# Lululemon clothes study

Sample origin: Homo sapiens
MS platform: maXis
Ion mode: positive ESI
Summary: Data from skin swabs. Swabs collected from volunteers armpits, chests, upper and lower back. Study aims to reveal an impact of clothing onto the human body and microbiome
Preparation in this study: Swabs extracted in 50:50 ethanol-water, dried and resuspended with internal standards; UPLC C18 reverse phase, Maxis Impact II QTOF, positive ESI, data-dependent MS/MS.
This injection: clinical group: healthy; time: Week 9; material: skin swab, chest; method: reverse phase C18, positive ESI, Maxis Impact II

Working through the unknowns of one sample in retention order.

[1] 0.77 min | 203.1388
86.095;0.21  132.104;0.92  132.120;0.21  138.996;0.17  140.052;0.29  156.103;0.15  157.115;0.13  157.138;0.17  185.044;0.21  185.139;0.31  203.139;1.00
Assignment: Likely formula C9H18N2O3 ([M+H]+, ion C9H19N2O3+).

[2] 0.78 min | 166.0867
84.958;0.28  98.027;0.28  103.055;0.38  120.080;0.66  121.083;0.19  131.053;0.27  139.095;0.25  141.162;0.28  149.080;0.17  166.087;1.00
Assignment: Likely formula C9H11NO2 ([M+H]+, ion C9H12NO2+).

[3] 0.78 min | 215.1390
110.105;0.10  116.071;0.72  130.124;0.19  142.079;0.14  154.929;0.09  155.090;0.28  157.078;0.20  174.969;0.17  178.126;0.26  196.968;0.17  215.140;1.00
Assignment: Tentative composition C10H19N2O3+. Another ion of the same compound would help confirm this.

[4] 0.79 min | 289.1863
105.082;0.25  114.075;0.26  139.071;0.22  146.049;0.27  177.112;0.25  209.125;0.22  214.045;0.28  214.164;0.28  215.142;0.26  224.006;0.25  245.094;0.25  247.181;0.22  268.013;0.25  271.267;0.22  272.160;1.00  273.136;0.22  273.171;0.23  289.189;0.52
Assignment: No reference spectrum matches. Candidate ion formulas, none certain: C12H25N4O4+ (score 0.19, explains 38%). Neutral losses: NH3 to 272.160.

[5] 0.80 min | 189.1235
86.097;0.16[C5H12N+]  113.065;0.11  119.094;0.16  125.061;0.12[C7H9O2+]  125.987;0.11  132.103;0.83[C6H14NO2+]  142.122;0.12  143.095;0.12  143.118;0.86[C7H15N2O+]  144.020;0.11  144.114;0.19  153.018;0.13  153.092;0.15  162.010;0.15  171.067;0.12  171.113;0.34[C8H15N2O2+]  172.957;0.13  189.123;1.00[precursor]
Assignment: Likely formula C8H16N2O3 ([M+H]+, ion C8H17N2O3+). Class: Carboxylic acids and derivatives. Estimated probability 0.87.
Possible structures for C8H16N2O3 [M+H]+ (probability): Gly-Leu, CC(C)CC(NC(=O)CN)C(=O)O 0.30 | Gly-Ile, CCC(C)C(NC(=O)CN)C(=O)O 0.08 | H-Gly-NLE-OH, CCCCC(NC(=O)CN)C(=O)O 0.04 | none of these 0.58

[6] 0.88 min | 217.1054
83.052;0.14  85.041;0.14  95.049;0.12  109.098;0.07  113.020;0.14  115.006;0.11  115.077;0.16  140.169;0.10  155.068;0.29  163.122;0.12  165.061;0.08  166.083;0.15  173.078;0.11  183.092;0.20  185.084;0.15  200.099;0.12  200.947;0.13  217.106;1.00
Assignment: Tentative composition C10H17O5+. A better scan would help confirm this.

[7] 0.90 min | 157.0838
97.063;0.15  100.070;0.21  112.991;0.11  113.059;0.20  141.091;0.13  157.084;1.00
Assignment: Tentative composition C6H14NaO3+. A better scan would help confirm this.

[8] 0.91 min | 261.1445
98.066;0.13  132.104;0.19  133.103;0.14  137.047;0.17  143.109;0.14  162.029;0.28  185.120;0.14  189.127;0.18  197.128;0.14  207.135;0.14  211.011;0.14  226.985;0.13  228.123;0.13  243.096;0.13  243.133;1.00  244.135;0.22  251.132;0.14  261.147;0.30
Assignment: Composition C11H21N2O5+; not identified further. A better scan would help confirm this.

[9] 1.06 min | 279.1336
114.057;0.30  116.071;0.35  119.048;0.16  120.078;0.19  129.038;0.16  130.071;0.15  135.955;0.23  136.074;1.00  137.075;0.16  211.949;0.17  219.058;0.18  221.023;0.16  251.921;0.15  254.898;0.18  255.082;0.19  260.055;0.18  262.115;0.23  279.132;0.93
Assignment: Tentative composition C14H19N2O4+.

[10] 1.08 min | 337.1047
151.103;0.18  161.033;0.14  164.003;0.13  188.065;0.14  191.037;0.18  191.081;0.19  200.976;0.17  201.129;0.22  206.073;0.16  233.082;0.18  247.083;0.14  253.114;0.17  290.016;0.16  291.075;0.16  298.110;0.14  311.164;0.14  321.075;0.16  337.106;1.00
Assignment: Composition C18H18NaO5+; not identified further. Another ion of the same compound would help confirm this.

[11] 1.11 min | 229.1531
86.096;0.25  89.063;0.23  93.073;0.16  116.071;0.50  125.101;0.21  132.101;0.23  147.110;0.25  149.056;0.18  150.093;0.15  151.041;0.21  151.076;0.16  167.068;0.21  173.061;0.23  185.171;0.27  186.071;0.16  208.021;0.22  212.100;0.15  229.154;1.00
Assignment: Tentative composition C11H21N2O3+. A better scan would help confirm this.

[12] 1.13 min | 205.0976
146.061;0.15[C9H8NO+]  159.091;0.04[C10H11N2+ tryptophan immonium]  188.072;1.00[C11H10NO2+]  189.074;0.14  205.098;0.28[precursor]
Assignment: Likely Tryptophan, NC(Cc1c[nH]c2ccccc12)C(=O)O (C11H12N2O2, [M+H]+). Class: Indoles and derivatives. Estimated probability 0.83.
Possible structures for C11H12N2O2 [M+H]+ (probability): Tryptophan, NC(Cc1c[nH]c2ccccc12)C(=O)O 0.83 | none of these 0.17

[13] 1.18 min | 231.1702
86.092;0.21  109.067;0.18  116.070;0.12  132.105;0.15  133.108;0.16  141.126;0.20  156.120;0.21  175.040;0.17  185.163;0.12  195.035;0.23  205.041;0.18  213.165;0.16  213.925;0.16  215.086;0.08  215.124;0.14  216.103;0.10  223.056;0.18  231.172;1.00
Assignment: Composition C11H23N2O3+; not identified further. A better scan would help confirm this. Some main peaks are unassigned, so the spectrum may be mixed.

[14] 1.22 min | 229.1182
84.046;0.07[C4H6NO+]  86.099;0.08  110.105;0.06  116.071;0.21[C5H10NO2+]  118.086;0.30[C5H12NO2+]  119.089;0.07  128.121;0.06  141.093;0.07  147.083;0.07  149.064;0.08  150.057;0.07[C8H8NO2+]  169.113;0.08  183.114;0.58[C9H15N2O2+]  184.124;0.07  207.012;0.08  211.111;0.11  217.074;0.08  229.119;1.00[precursor]
Assignment: Likely formula C10H16N2O4 ([M+H]+, ion C10H17N2O4+). Class: Carboxylic acids and derivatives. Estimated probability 0.80.
Possible structures for C10H16N2O4 [M+H]+ (probability): Pyroglutamylvaline, CC(C)C(NC(=O)C1CCC(=O)N1)C(=O)O 0.43 | none of these 0.57

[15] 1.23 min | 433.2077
129.942;0.06  145.086;0.09[C7H13O3+]  156.076;0.05  170.052;0.07  183.101;0.07[C10H15O3+]  187.029;0.06  188.071;0.75[C11H10NO2+]  188.131;0.07  189.076;0.10  205.098;1.00[C11H13N2O2+]  206.099;0.17  229.119;0.06[C10H17N2O4+]  230.127;0.06  231.167;0.07  267.159;0.06[C15H23O4+]  321.035;0.09  350.119;0.06  387.111;0.05
Assignment: Tentative composition C26H29N2O4+. A better scan would help confirm this. Estimated probability 0.67.

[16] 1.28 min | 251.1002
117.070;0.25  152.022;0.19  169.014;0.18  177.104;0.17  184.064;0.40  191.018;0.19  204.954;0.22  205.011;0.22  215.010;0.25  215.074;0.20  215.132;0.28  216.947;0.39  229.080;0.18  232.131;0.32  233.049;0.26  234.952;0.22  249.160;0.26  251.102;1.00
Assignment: Composition C10H16N2NaO4+; not identified further. Another ion of the same compound would help confirm this. Some main peaks are unassigned, so the spectrum may be mixed.

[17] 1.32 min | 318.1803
132.103;0.08[C6H14NO2+]  136.074;0.09[C8H10NO+]  144.042;0.11[C4H6N3O3+]  146.059;0.13[C9H8NO+]  183.096;0.09  187.074;0.09  188.072;0.82[C11H10NO2+]  189.075;0.14  189.127;0.08[C13H17O+]  205.071;0.11  205.098;1.00[C11H13N2O2+]  206.082;0.09[C11H12NO3+]  206.102;0.07  244.163;0.10  252.128;0.10  259.113;0.08  291.093;0.08  306.911;0.08
Assignment: Tentative composition C17H24N3O3+. Estimated probability 0.57.
Possible structures for C17H23N3O3 [M+H]+ (probability): H-ile-trp-oh, CCC(C)C(N)C(=O)NC(Cc1c[nH]c2ccccc12)C(=O)O 0.18 | 2-(6-aminohexanoylamino)-3-(1H-indol-3-yl)propanoic acid, NCCCCCC(=O)NC(Cc1c[nH]c2ccccc12)C(=O)O (in silico) 0.03 | none of these 0.79

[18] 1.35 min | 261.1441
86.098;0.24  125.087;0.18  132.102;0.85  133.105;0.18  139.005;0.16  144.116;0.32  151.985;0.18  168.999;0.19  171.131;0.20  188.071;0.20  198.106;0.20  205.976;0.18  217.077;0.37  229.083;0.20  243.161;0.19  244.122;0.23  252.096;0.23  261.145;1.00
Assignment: Composition C11H21N2O5+; not identified further. A better scan would help confirm this.

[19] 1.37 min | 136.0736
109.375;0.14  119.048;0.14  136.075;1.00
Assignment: Tentative composition C6H11NNaO+. A better scan would help confirm this.

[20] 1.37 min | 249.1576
114.094;0.10  116.071;0.07[C5H10NO2+]  123.040;0.08[C5H8NaO2+]  135.909;0.09  136.073;1.00[C6H11NNaO+]  136.111;0.12  136.167;0.10  154.084;0.16[C6H13NNaO2+]  163.975;0.10  181.067;0.09  183.095;0.09  207.135;0.08[C11H20NaO2+]  209.077;0.11  213.006;0.06  230.980;0.09  233.086;0.08  233.164;0.09  249.159;0.16[precursor]
Assignment: Composition C12H22N2NaO2+; not identified further. A better scan would help confirm this. Estimated probability 0.98.

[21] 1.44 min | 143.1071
83.085;0.05[C6H11+]  84.087;0.05  84.962;0.05  85.069;0.05  85.087;0.04  86.069;0.03  91.055;0.04[C7H7+]  97.069;0.04  97.101;0.05[C7H13+]  105.941;0.04  107.063;0.03  107.086;0.17[C8H11+]  108.079;0.03  125.096;0.37[C8H13O+]  126.103;0.13  126.940;0.04  127.091;0.03  143.107;1.00[precursor]
Assignment: Likely formula C8H14O2 ([M+H]+, ion C8H15O2+). A better scan would help confirm this. Estimated probability 0.82.
Possible structures for C8H14O2 [M+H]+ (probability): CCCC1CCCC(=O)O1 0.35 | gamma-Octanolactone, CCCCC1CCC(=O)O1 0.05 | 4-butyl-2-methylidene-1,3-dioxolane, C=C1OCC(CCCC)O1 0.03 | none of these 0.57

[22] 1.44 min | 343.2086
114.092;0.52  116.073;0.11  118.085;0.09  125.056;0.14[C5H10NaO2+]  157.090;0.10  163.074;0.28  173.075;0.10  183.099;1.00[C8H16NaO3+]  184.103;0.10  195.024;0.11  208.996;0.15  215.109;0.10  225.011;0.10  229.119;0.10  297.206;0.10[C15H30NaO4+]  314.133;0.11  321.082;0.10  326.165;0.13
Assignment: Composition C16H32NaO6+; not identified further. A better scan would help confirm this. Estimated probability 0.95.

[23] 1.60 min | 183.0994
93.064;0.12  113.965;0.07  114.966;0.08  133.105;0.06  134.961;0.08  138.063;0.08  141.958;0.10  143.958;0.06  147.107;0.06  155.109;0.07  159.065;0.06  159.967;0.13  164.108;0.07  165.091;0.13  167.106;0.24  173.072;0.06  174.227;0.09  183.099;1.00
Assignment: Tentative composition C8H16NaO3+. A better scan would help confirm this.

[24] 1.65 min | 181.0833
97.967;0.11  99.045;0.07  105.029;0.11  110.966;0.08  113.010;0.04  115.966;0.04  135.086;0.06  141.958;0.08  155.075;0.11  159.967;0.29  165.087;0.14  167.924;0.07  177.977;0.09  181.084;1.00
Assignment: Reads as inorganic or metal-containing ion. A better scan would help confirm this. Estimated probability 0.78.

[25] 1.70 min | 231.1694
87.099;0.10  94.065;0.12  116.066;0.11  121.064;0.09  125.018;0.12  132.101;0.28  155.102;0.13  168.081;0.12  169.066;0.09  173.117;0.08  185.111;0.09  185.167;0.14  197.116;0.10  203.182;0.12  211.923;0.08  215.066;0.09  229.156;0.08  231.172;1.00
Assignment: Tentative composition C11H23N2O3+. A better scan would help confirm this.
